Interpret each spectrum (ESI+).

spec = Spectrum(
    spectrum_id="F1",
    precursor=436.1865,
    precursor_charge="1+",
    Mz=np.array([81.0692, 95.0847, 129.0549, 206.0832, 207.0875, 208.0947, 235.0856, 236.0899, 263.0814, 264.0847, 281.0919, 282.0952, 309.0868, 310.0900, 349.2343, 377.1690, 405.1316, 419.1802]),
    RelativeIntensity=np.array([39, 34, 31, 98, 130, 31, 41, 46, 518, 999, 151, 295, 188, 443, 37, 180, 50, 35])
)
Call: Tentative composition C24H26N3O5+. A better scan would help confirm this. Observed at 699 s.

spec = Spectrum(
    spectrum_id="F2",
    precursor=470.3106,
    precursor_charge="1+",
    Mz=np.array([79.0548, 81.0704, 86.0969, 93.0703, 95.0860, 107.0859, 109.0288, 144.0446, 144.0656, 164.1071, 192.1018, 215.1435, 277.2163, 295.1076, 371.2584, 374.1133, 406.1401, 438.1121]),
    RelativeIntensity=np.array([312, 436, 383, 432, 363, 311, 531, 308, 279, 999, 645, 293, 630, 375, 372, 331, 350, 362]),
    label=["C6H7+", "C6H9+", "C5H12N+", "C7H9+", "C7H11+", "C8H11+", "C6H5O2+", "C9H6NO+", "C6H10NO3+", "C10H14NO+", "C11H14NO2+", "C15H19O+", "C18H29O2+ loss of C7H15NO5", "", "C24H35O3+ loss of CH9NO4", "", "", ""]
)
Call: Tentative composition C25H44NO7+. Observed at 709 s.

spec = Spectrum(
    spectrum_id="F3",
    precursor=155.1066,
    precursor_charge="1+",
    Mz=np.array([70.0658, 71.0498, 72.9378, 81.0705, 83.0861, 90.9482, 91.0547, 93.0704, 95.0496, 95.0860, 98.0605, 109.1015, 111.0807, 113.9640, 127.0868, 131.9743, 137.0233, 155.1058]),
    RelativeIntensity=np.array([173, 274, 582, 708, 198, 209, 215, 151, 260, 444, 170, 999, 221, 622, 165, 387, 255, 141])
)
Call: Losses from the precursor: CH2O2 to 109.1015, C2H4O2 to 95.0860. By mass alone: 127.0868 C6H11N2O+, 111.0807 C7H11O+, 109.1015 C8H13+, 98.0605 C5H8NO+, 95.0860 C7H11+, 95.0496 C6H7O+, 93.0704 C7H9+, 83.0861 C6H11+, 81.0705 C6H9+. No confident formula. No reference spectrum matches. Observed at 701 s.

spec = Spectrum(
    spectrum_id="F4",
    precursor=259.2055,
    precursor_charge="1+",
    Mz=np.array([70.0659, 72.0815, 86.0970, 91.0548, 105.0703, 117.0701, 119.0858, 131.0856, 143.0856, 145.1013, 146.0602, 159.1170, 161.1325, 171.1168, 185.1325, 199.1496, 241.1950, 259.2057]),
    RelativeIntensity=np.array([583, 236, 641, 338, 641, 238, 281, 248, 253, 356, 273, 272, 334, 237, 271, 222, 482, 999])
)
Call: Losses from the precursor: H2O to 241.1950. By mass alone: 171.1168 C13H15+, 161.1325 C12H17+, 159.1170 C12H15+, 145.1013 C11H13+, 143.0856 C11H11+, 131.0856 C10H11+, 119.0858 C9H11+, 117.0701 C9H9+, 105.0703 C8H9+, 91.0548 C7H7+. Commonly read as 91.0548 (benzyl or tropylium), though other structures fit. No confident formula. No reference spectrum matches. Observed at 689 s.

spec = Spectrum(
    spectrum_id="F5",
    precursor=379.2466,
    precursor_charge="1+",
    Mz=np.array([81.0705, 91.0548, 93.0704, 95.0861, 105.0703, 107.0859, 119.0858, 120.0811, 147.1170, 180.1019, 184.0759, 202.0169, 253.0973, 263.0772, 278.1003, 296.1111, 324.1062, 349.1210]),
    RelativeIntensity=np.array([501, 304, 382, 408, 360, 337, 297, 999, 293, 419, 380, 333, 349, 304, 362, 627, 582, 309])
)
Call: By mass alone: 147.1170 C11H15+, 120.0811 C8H10N+, 119.0858 C9H11+, 107.0859 C8H11+, 105.0703 C8H9+, 95.0861 C7H11+, 93.0704 C7H9+, 91.0548 C7H7+, 81.0705 C6H9+. Commonly read as 120.0811 (phenylalanine immonium), 91.0548 (benzyl or tropylium), though other structures fit. No confident formula. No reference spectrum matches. Observed at 678 s.

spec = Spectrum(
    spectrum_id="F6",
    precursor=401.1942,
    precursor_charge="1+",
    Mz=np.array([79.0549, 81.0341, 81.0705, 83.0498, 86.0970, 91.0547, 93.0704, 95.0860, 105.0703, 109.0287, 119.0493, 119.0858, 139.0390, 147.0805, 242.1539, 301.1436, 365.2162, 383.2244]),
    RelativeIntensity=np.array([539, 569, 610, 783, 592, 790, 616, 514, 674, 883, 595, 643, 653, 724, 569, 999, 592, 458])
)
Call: By mass alone: 139.0390 C7H7O3+, 119.0858 C9H11+, 109.0287 C6H5O2+, 105.0703 C8H9+, 95.0860 C7H11+, 93.0704 C7H9+, 91.0547 C7H7+, 86.0970 C5H12N+, 83.0498 C5H7O+, 81.0705 C6H9+, 81.0341 C5H5O+. Commonly read as 91.0547 (benzyl or tropylium), 86.0970 (leucine or isoleucine immonium), though other structures fit. No confident formula. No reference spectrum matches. Observed at 702 s.

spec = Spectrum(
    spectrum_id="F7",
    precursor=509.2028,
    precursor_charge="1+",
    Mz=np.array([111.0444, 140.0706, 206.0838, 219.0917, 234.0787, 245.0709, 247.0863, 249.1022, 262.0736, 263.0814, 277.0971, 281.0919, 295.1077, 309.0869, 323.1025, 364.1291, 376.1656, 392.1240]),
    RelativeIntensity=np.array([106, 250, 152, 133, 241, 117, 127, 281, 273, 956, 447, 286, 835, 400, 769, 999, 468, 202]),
    label=["C6H7O2+", "C7H10NO2+", "C14H10N2+•", "C15H11N2+", "C15H10N2O+•", "C16H9N2O+", "C16H11N2O+", "C16H13N2O+", "C16H10N2O2+•", "C16H11N2O2+", "C17H13N2O2+", "C16H13N2O3+", "C17H15N2O3+", "C17H13N2O4+", "C18H15N2O4+ loss of C8H14N2O3", "C20H18N3O4+ loss of C6H11NO3", "C22H22N3O3+ loss of C4H7NO4", "C21H18N3O5+ loss of C5H11NO2"]
)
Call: Ion C26H29N4O7+, likely [M+H]+ of C26H28N4O7; structure open. Observed at 674 s.

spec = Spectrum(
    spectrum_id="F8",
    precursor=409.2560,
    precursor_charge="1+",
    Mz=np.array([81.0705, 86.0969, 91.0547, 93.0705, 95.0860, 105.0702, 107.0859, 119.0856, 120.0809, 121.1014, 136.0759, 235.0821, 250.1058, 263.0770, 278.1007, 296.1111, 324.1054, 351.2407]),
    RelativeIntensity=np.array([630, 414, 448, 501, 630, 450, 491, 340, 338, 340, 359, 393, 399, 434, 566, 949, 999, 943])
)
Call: By mass alone: 136.0759 C8H10NO+, 121.1014 C9H13+, 120.0809 C8H10N+, 119.0856 C9H11+, 107.0859 C8H11+, 105.0702 C8H9+, 95.0860 C7H11+, 93.0705 C7H9+, 91.0547 C7H7+, 86.0969 C5H12N+, 81.0705 C6H9+. Commonly read as 136.0759 (tyrosine immonium), 120.0809 (phenylalanine immonium), 91.0547 (benzyl or tropylium), though other structures fit. No confident formula. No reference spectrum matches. Observed at 684 s.

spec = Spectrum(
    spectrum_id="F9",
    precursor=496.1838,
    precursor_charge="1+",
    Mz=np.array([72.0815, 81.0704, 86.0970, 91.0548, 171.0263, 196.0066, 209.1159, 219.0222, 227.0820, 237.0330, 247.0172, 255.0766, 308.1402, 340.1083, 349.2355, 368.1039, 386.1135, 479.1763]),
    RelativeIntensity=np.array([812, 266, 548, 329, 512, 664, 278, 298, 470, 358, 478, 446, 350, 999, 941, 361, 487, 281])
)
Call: By mass alone: 91.0548 C7H7+, 86.0970 C5H12N+, 81.0704 C6H9+. Commonly read as 91.0548 (benzyl or tropylium), 86.0970 (leucine or isoleucine immonium), though other structures fit. No confident formula. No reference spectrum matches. Observed at 681 s.

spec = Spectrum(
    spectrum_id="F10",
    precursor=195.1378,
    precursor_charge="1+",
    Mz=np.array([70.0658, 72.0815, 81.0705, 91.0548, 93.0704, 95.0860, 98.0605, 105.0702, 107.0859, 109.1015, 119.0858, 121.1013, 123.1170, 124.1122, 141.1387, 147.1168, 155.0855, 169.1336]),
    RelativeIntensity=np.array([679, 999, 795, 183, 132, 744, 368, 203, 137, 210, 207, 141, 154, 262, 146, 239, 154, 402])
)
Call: By mass alone: 147.1168 C11H15+, 141.1387 C8H17N2+, 124.1122 C8H14N+, 123.1170 C9H15+, 121.1013 C9H13+, 119.0858 C9H11+, 109.1015 C8H13+, 107.0859 C8H11+, 105.0702 C8H9+, 95.0860 C7H11+, 93.0704 C7H9+, 91.0548 C7H7+, 81.0705 C6H9+. Commonly read as 91.0548 (benzyl or tropylium), though other structures fit. No confident formula. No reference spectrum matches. Observed at 715 s.

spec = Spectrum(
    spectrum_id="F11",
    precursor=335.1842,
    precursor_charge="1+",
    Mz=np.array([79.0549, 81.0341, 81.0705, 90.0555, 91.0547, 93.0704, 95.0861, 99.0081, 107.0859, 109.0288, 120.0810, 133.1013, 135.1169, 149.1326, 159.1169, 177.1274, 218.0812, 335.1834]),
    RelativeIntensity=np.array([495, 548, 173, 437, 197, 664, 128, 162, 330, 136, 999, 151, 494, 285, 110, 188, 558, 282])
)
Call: By mass alone: 159.1169 C12H15+, 149.1326 C11H17+, 135.1169 C10H15+, 133.1013 C10H13+, 120.0810 C8H10N+, 109.0288 C6H5O2+, 107.0859 C8H11+, 99.0081 C4H3O3+, 95.0861 C7H11+, 93.0704 C7H9+, 91.0547 C7H7+, 90.0555 C3H8NO2+, 81.0705 C6H9+, 81.0341 C5H5O+. Commonly read as 120.0810 (phenylalanine immonium), 91.0547 (benzyl or tropylium), though other structures fit. No confident formula. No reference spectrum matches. Observed at 688 s.

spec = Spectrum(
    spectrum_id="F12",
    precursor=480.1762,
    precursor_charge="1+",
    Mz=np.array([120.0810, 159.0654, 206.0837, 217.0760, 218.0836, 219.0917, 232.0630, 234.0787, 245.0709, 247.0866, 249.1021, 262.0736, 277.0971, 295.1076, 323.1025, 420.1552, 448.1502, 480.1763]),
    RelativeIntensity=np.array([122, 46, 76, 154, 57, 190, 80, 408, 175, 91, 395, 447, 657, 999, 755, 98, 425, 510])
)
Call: Losses from the precursor: CH4O to 448.1502, C8H13NO5 to 277.0971. Candidate ion formulas, none certain: C25H26N3O7+ (score 0.54, explains 96%). The first would be C25H25N3O7 as [M+H]+. If C25H26N3O7+: fragment formulas: 448.1502 C24H22N3O6+, 420.1552 C23H22N3O5+, 323.1025 C18H15N2O4+, 295.1076 C17H15N2O3+, 277.0971 C17H13N2O2+, 249.1021 C16H13N2O+, 247.0866 C16H11N2O+, 245.0709 C16H9N2O+, 219.0917 C15H11N2+, 217.0760 C15H9N2+, 159.0654 C7H11O4+, 120.0810 C8H10N+. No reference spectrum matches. Observed at 685 s.

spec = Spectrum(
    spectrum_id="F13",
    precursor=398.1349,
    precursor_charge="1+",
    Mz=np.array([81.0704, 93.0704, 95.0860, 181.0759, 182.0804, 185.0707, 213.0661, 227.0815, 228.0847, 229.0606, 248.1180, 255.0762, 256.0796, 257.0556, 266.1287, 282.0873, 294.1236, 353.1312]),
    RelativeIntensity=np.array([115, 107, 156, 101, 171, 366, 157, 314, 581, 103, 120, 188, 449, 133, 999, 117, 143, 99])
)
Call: By mass alone: 95.0860 C7H11+, 93.0704 C7H9+, 81.0704 C6H9+. No confident formula. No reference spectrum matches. Observed at 690 s.

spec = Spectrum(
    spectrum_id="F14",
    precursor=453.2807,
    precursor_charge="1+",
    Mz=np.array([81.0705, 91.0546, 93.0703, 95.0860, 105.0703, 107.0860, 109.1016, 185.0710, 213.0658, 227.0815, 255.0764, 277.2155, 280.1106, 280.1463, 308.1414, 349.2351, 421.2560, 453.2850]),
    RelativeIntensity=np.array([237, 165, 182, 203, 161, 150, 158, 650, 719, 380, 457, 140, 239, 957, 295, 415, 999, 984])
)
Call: Losses from the precursor: CH4O to 421.2560. By mass alone: 109.1016 C8H13+, 107.0860 C8H11+, 105.0703 C8H9+, 95.0860 C7H11+, 93.0703 C7H9+, 91.0546 C7H7+, 81.0705 C6H9+. Commonly read as 91.0546 (benzyl or tropylium), though other structures fit. No confident formula. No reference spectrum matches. Observed at 690 s.

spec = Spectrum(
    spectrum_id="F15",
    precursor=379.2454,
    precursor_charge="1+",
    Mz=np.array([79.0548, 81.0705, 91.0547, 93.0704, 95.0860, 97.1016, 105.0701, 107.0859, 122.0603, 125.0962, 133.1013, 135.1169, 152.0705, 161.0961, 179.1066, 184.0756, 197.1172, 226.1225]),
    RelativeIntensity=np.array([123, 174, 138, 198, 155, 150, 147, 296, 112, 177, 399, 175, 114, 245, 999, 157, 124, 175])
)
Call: By mass alone: 161.0961 C11H13O+, 152.0705 C8H10NO2+, 135.1169 C10H15+, 133.1013 C10H13+, 125.0962 C8H13O+, 122.0603 C7H8NO+, 107.0859 C8H11+, 105.0701 C8H9+, 97.1016 C7H13+, 95.0860 C7H11+, 93.0704 C7H9+, 91.0547 C7H7+, 81.0705 C6H9+, 79.0548 C6H7+. No confident formula. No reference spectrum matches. Observed at 710 s.

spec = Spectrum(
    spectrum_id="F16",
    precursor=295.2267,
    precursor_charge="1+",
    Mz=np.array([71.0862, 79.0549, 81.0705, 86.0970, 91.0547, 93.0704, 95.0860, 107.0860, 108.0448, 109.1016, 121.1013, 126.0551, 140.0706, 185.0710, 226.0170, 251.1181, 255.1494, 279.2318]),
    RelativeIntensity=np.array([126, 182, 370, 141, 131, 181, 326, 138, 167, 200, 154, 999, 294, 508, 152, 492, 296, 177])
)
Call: By mass alone: 121.1013 C9H13+, 109.1016 C8H13+, 107.0860 C8H11+, 95.0860 C7H11+, 93.0704 C7H9+, 91.0547 C7H7+, 86.0970 C5H12N+, 81.0705 C6H9+, 79.0549 C6H7+. No confident formula. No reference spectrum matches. Observed at 714 s.

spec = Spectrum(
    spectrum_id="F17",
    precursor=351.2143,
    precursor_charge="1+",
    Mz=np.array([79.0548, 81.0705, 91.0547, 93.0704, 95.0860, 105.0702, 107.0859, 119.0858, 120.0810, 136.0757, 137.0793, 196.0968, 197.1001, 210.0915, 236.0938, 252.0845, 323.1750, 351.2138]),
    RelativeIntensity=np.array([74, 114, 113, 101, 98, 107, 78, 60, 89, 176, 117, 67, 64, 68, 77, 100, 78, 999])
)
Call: By mass alone: 136.0757 C8H10NO+, 120.0810 C8H10N+, 119.0858 C9H11+, 107.0859 C8H11+, 105.0702 C8H9+, 95.0860 C7H11+, 93.0704 C7H9+, 91.0547 C7H7+, 81.0705 C6H9+, 79.0548 C6H7+. Commonly read as 136.0757 (tyrosine immonium), 120.0810 (phenylalanine immonium), 91.0547 (benzyl or tropylium), though other structures fit. No confident formula. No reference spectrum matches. Observed at 696 s.

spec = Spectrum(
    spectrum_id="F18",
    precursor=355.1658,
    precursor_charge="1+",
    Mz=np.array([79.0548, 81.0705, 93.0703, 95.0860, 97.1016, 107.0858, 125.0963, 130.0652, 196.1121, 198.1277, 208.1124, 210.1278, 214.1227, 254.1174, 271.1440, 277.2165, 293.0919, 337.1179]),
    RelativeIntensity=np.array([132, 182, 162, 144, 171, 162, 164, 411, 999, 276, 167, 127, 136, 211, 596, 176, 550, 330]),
    label=["C6H7+", "C6H9+", "C7H9+", "C7H11+", "C7H13+", "C8H11+", "C8H13O+", "C9H8N+", "C14H14N+ loss of C6H9NO4", "C14H16N+ loss of C6H7NO4", "C15H14N+ loss of C5H9NO4", "C15H16N+ loss of C5H7NO4", "C14H16NO+ loss of C6H7NO3", "C16H16NO2+ loss of C4H7NO2", "C16H19N2O2+ loss of C4H4O2", "", "C17H13N2O3+ loss of C3H10O", ""]
)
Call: Ion C20H23N2O4+, likely [M+H]+ of C20H22N2O4; structure open. A better scan would help confirm this. Observed at 686 s.

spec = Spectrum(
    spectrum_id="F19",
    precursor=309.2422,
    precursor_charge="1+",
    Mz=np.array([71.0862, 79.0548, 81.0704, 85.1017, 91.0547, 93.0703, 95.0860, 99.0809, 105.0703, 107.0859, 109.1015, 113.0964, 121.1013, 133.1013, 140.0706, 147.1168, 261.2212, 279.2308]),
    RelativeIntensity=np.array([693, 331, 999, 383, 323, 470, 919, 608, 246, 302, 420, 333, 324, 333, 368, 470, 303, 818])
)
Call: By mass alone: 147.1168 C11H15+, 133.1013 C10H13+, 121.1013 C9H13+, 113.0964 C7H13O+, 109.1015 C8H13+, 107.0859 C8H11+, 105.0703 C8H9+, 99.0809 C6H11O+, 95.0860 C7H11+, 93.0703 C7H9+, 91.0547 C7H7+, 85.1017 C6H13+, 81.0704 C6H9+, 79.0548 C6H7+. Commonly read as 91.0547 (benzyl or tropylium), though other structures fit. No confident formula. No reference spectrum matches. Observed at 676 s.

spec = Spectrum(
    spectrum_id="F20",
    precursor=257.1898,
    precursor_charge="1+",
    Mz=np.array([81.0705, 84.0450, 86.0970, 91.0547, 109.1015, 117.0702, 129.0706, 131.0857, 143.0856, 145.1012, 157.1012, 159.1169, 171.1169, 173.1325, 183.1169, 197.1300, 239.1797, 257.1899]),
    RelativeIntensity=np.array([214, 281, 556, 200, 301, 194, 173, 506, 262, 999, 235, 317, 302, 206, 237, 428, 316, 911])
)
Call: Losses from the precursor: H2O to 239.1797. By mass alone: 173.1325 C13H17+, 171.1169 C13H15+, 159.1169 C12H15+, 157.1012 C12H13+, 145.1012 C11H13+, 143.0856 C11H11+, 131.0857 C10H11+, 129.0706 C10H9+, 117.0702 C9H9+, 109.1015 C8H13+, 91.0547 C7H7+, 81.0705 C6H9+. Commonly read as 91.0547 (benzyl or tropylium), though other structures fit. No confident formula. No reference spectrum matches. Observed at 695 s.

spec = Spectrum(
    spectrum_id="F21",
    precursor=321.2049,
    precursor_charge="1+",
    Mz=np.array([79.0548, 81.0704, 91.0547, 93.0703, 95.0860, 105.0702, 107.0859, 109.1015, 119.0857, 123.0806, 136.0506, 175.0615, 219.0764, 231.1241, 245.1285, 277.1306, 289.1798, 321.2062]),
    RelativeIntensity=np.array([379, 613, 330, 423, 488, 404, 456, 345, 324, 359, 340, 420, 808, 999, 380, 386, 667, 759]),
    label=["C6H7+", "C6H9+", "C7H7+", "C7H9+", "C7H11+", "C8H9+", "C8H11+", "C8H13+", "C9H11+", "C8H11O+ loss of C11H18O3", "", "", "", "", "", "", "C18H25O3+ loss of CH4O", "precursor"]
)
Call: Tentative composition C19H29O4+. A better scan would help confirm this. Observed at 704 s.

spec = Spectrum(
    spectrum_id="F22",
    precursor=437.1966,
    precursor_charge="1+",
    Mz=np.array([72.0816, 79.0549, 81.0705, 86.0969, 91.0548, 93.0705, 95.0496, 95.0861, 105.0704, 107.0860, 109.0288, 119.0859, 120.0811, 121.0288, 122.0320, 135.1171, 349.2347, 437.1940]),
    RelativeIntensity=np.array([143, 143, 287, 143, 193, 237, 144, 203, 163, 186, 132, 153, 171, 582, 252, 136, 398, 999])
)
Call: By mass alone: 135.1171 C10H15+, 120.0811 C8H10N+, 119.0859 C9H11+, 109.0288 C6H5O2+, 107.0860 C8H11+, 105.0704 C8H9+, 95.0861 C7H11+, 95.0496 C6H7O+, 93.0705 C7H9+, 91.0548 C7H7+, 86.0969 C5H12N+. Commonly read as 120.0811 (phenylalanine immonium), 91.0548 (benzyl or tropylium), 86.0969 (leucine or isoleucine immonium), though other structures fit. No confident formula. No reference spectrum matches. Observed at 677 s.

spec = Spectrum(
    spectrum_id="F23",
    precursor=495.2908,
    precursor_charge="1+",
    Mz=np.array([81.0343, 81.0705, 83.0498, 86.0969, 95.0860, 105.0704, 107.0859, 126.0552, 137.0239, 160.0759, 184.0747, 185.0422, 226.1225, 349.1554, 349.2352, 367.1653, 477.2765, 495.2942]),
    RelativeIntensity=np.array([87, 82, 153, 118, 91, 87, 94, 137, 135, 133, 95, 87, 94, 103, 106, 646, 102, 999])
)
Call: By mass alone: 126.0552 C6H8NO2+, 107.0859 C8H11+, 105.0704 C8H9+, 95.0860 C7H11+, 86.0969 C5H12N+, 83.0498 C5H7O+, 81.0705 C6H9+. No confident formula. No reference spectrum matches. Observed at 698 s.

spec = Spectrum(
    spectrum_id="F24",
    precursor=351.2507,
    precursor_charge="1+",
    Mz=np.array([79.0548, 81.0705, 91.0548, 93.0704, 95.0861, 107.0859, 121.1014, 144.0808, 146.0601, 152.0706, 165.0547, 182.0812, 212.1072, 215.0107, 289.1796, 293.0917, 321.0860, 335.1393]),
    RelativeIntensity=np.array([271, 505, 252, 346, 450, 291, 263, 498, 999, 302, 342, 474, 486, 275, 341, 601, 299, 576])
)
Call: Tentative composition C19H36NaO4+. This ion alone may not settle the call. Some main peaks are unassigned, so the spectrum may be mixed. Observed at 692 s.

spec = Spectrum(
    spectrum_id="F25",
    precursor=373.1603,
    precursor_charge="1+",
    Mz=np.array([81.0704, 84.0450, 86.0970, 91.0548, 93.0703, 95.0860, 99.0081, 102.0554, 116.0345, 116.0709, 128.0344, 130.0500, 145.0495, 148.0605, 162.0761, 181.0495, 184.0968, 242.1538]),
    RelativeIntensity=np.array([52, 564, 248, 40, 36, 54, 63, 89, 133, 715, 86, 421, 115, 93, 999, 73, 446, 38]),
    label=["C6H9+", "C4H6NO+", "C5H12N+", "", "", "C7H11+", "C4H3O3+", "C4H8NO2+", "C4H6NO3+", "C5H10NO2+", "C5H6NO3+", "C5H8NO3+", "C6H9O4+", "C5H10NO4+", "C6H12NO4+", "C9H9O4+ loss of C7H16N2O4", "C9H14NO3+ loss of C7H11NO5", ""]
)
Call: Tentative composition C16H25N2O8+. Observed at 682 s.

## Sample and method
MS platform: Q Exactive
This injection: extract: methanol; run type: medium control
Project: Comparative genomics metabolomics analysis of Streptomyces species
